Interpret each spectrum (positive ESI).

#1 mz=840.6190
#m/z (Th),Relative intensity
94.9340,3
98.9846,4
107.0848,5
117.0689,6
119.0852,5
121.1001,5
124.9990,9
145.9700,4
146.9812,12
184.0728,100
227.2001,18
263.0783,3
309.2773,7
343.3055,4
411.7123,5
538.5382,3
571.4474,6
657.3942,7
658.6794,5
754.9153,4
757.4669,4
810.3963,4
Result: Low-mass fragments fit 121.1001 C9H13+, 117.0689 C9H9+, 107.0848 C8H11+. No confident formula. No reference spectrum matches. Retention 51.9 min.

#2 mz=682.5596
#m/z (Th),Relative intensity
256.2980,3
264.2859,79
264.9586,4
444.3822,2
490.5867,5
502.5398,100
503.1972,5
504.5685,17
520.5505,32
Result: The ion is C40H76NO7+. This scan alone may not settle the call. Retention 52.2 min.

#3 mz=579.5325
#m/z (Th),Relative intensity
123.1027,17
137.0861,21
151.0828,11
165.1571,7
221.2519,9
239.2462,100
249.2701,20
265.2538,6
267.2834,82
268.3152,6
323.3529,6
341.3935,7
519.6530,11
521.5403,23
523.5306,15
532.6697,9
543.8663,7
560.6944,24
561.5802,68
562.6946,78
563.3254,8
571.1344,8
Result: The ion is C37H71O4+. This scan alone may not settle the call. Retention 52.3 min.

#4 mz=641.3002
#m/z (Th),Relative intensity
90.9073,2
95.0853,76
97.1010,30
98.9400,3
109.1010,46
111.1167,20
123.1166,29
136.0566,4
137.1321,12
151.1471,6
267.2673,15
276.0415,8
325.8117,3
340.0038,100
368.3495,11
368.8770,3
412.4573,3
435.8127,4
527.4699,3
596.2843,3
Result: Low-mass fragments fit 109.1010 C8H13+, 97.1010 C7H13+, 95.0853 C7H11+. No confident formula. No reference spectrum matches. Retention 52.5 min.

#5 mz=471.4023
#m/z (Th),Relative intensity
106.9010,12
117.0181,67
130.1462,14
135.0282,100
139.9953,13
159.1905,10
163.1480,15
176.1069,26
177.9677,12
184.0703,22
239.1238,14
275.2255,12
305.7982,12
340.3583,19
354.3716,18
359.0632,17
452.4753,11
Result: Fragment formulas: 135.0282 C4H7O5+, 117.0181 C4H5O4+. Ion formula probably C28H55O5+. Retention 52.6 min.

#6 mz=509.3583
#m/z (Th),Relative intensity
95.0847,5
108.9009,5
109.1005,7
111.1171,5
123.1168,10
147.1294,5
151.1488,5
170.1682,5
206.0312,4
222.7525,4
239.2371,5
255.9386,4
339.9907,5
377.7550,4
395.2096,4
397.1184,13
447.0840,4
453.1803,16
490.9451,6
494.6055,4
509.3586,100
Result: Low-mass fragments fit 123.1168 C9H15+, 111.1171 C8H15+, 109.1005 C8H13+. No confident formula. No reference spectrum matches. Retention 52.9 min.

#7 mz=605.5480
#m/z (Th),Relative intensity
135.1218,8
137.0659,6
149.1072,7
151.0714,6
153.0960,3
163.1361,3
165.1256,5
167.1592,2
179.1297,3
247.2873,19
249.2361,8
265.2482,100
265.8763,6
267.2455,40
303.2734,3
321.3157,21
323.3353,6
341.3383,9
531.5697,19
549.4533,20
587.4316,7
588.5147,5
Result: Ion formula probably C39H73O4+. Retention 53.7 min.

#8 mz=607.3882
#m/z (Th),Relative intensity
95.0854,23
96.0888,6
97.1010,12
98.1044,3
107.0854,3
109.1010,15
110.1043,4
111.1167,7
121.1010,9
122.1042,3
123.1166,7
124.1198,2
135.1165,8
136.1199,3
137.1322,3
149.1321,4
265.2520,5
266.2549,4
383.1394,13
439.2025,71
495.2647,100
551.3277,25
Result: Neutral losses: C4H8 to 551.3277. Peaks explained: 551.3277 C34H48O4P+, 495.2647 C30H40O4P+, 439.2025 C26H32O4P+, 95.0854 C7H11+. Likely formula C38H55O4P ([M+H]+, ion C38H56O4P+). Confidence 0.80. Retention 53.8 min.
Structure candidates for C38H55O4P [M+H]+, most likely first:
CC(C)(C)c1ccc(OP(=O)(Oc2ccc(C(C)(C)C)cc2C(C)(C)C)Oc2ccc(C(C)(C)C)cc2C(C)(C)C)cc1 (in silico), p=15%
(2-tert-butylphenyl) bis(2,4-ditert-butylphenyl) phosphate, CC(C)(C)c1ccc(OP(=O)(Oc2ccccc2C(C)(C)C)Oc2ccc(C(C)(C)C)cc2C(C)(C)C)c(C(C)(C)C)c1, p=6%
something else, p=79%

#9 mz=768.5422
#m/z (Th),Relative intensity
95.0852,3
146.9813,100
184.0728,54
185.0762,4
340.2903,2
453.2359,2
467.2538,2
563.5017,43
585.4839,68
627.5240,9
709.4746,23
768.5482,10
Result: Ion formula probably C43H77NO8P+. What was isolated is the M+2 isotope of that ion. Confidence 0.73. Retention 53.8 min.

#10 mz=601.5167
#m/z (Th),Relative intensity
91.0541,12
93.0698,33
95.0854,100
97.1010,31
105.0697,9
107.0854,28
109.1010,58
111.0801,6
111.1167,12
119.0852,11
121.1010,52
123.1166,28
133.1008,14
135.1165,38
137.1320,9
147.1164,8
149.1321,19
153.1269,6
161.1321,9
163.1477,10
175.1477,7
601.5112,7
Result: Fragments: 135.1165 C10H15+, 121.1010 C9H13+, 109.1010 C8H13+, 95.0854 C7H11+. Likely formula C39H70O5 ([M+H-H2O]+, ion C39H69O4+). Confidence 0.83. Retention 54.4 min.

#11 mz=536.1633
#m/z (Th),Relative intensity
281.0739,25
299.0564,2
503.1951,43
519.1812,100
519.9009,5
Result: Reads as siloxane background ion. This scan alone may not settle the call. Confidence 0.93. Retention 54.8 min.

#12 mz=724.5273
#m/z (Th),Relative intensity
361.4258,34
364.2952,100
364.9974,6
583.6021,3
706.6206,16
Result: The ion is C41H75NO7P+. This scan alone may not settle the call. Confidence 0.98. Retention 55.1 min.

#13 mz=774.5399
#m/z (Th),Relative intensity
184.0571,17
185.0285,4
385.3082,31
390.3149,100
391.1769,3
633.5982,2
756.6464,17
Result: The ion is C45H77NO7P+. Likely class: Glycerophospholipids. This scan alone may not settle the call. Confidence 0.96. Retention 55.3 min.

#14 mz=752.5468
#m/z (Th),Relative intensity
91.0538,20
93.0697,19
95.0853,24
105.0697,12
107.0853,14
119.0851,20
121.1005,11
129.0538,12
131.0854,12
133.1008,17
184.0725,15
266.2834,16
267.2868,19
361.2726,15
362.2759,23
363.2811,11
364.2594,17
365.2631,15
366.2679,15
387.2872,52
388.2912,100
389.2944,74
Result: Ion formula probably C43H77NO7P+. What was isolated is the M+2 isotope of that ion. Confidence 0.87. Retention 55.6 min.

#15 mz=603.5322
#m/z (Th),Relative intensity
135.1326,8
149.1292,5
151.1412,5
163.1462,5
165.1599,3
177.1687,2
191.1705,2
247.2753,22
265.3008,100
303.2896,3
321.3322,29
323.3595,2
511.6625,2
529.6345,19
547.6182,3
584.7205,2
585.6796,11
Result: Ion formula probably C39H71O4+. Some main peaks are unassigned, so the spectrum may be mixed. Retention 56.3 min.

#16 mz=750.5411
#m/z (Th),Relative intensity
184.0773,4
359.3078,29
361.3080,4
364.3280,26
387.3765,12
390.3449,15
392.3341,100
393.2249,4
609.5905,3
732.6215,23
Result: Ion formula probably C43H77NO7P+. This scan alone may not settle the call. Retention 56.6 min.

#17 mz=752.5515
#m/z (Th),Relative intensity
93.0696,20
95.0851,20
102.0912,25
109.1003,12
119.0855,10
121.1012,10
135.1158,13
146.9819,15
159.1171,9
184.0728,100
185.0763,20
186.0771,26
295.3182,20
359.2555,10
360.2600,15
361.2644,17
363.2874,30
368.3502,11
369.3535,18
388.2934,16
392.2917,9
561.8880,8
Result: Low-mass fragments fit 102.0912 C5H12NO+, 95.0851 C7H11+, 93.0696 C7H9+. No confident formula. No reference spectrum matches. Retention 56.6 min.

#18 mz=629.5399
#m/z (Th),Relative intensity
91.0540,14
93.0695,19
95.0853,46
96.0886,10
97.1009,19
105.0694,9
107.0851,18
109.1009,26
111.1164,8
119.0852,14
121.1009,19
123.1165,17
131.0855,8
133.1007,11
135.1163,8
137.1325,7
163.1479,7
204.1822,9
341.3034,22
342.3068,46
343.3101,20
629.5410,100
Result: Low-mass fragments fit 109.1009 C8H13+, 95.0853 C7H11+, 93.0695 C7H9+. No confident formula. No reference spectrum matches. Retention 56.7 min.

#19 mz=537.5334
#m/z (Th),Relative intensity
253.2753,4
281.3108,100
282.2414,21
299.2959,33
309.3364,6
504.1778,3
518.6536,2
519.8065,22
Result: The ion is C34H69N2O2+. This scan alone may not settle the call. Some main peaks are unassigned, so the spectrum may be mixed. Retention 57.1 min.

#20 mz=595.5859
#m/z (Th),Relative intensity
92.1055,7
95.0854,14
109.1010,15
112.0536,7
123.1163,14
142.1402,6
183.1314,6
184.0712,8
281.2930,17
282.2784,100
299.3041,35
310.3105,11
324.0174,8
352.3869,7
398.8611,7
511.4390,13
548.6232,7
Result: Low-mass fragments fit 123.1163 C9H15+, 109.1010 C8H13+, 95.0854 C7H11+. Candidate ion formulas, none certain: C36H75N4O2+, score 0.23. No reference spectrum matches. Retention 57.2 min.

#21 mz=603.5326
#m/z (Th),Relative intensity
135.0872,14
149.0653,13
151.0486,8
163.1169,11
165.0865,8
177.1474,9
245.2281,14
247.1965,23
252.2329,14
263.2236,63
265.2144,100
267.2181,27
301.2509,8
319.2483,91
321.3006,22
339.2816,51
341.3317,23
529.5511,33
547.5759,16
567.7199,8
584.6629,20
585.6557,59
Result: Fragment formulas: 265.2144 C17H29O2+, 177.1474 C9H21O3+. Ion formula probably C39H71O4+. Retention 57.3 min.

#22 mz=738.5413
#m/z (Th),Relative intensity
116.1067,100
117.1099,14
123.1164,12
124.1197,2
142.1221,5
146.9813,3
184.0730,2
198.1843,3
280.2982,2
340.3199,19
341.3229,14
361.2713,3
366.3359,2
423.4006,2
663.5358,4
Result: Ion formula probably C42H77NO7P+. Likely class: Glycerophospholipids. This scan alone may not settle the call. Confidence 0.87. Retention 57.3 min.

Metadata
Organism: Homo sapiens
Instrument: LTQ Orbitrap Velos
Time: 24 h
Material: primary lung fibroblasts
Treatment: mock infection (control)
Method: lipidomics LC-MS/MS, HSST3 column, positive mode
Study: Primary human fibroblasts Lipidome response to an icMERS coronavirus (GNPS)
Tags: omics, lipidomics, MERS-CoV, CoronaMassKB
